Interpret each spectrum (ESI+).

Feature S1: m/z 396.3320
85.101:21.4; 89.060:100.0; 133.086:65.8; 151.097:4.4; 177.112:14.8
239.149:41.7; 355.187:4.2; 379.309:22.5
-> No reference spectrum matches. No formula scored well. Small ions: 133.086 C6H13O3+, 89.060 C4H9O2+, 85.101 C6H13+. Possible markers: 133.086 (polyethylene glycol unit), 89.060 (polyethylene glycol unit). tR 621 s.

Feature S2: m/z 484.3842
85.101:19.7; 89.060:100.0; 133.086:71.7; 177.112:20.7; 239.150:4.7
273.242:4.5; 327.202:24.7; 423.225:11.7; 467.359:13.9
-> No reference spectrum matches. No formula scored well. Small ions: 133.086 C6H13O3+, 89.060 C4H9O2+, 85.101 C6H13+. Possible markers: 133.086 (polyethylene glycol unit), 89.060 (polyethylene glycol unit). tR 619 s.

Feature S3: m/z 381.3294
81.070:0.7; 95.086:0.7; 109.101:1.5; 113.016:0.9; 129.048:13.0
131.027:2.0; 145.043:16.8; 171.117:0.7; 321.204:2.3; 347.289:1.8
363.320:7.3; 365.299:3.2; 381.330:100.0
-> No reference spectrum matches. No formula scored well. Small ions: 109.101 C8H13+. tR 629 s.

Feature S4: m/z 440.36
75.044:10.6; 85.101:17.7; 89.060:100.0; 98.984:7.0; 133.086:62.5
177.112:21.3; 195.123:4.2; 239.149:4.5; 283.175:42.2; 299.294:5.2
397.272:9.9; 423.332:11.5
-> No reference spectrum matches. No formula scored well. Small ions: 133.086 C6H13O3+, 89.060 C4H9O2+, 85.101 C6H13+, 75.044 C3H7O2+. Possible markers: 133.086 (polyethylene glycol unit), 89.060 (polyethylene glycol unit). tR 618 s.

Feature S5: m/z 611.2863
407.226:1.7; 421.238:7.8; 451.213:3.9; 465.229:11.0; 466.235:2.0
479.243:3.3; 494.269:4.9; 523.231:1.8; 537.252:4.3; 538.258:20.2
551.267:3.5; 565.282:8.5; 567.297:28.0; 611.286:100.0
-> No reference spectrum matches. No formula scored well. tR 629 s.

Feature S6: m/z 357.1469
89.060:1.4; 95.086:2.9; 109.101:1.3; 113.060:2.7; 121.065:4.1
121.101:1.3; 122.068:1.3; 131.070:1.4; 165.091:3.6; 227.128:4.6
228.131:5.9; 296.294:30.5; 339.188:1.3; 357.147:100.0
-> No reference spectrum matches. No formula scored well. Small ions: 121.065 C8H9O+, 113.060 C6H9O2+, 95.086 C7H11+. tR 625 s.

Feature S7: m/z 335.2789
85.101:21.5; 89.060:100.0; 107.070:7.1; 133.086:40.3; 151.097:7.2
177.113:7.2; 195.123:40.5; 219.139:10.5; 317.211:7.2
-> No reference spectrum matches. No formula scored well. Small ions: 151.097 C6H15O4+, 133.086 C6H13O3+, 107.070 C4H11O3+, 89.060 C4H9O2+, 85.101 C6H13+. Possible markers: 133.086 (polyethylene glycol unit), 89.060 (polyethylene glycol unit). tR 620 s.

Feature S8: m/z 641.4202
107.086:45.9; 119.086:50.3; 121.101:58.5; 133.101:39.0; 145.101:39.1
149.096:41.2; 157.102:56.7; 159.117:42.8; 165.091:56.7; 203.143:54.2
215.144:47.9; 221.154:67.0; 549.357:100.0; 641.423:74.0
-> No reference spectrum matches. No formula scored well. Small ions: 159.117 C12H15+, 157.102 C12H13+, 149.096 C10H13O+, 133.101 C10H13+, 121.101 C9H13+, 119.086 C9H11+, 107.086 C8H11+. tR 621 s.

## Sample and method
Source given for the study: environmental samples
Acquired on: Q Exactive
Preparation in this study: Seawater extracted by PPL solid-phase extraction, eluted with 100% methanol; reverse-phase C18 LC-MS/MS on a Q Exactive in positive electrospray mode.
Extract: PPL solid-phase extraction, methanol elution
Material: seawater dissolved organic matter
Method: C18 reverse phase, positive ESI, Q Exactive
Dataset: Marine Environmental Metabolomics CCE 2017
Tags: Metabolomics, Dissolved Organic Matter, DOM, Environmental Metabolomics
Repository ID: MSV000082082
